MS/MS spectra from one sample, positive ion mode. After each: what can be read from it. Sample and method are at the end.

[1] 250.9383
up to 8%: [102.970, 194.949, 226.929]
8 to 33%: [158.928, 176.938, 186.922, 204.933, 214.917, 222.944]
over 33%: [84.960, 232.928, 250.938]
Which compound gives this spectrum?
Likely inorganic or metal-containing ion. Estimated probability 0.80. It comes off at 0.2 min.

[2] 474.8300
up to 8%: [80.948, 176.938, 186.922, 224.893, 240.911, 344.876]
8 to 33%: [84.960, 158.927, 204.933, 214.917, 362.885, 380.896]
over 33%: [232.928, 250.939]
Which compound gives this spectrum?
Likely inorganic or metal-containing ion. Estimated probability 0.80. It comes off at 0.3 min.

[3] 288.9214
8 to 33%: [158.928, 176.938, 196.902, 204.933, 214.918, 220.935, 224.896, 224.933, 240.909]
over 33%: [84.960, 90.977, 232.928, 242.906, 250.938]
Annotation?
Likely inorganic or metal-containing ion. Estimated probability 0.80. It comes off at 0.3 min.

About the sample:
Acquired on: Q Exactive
Run type: blank
Title: ONR Primary - Rat - fecal
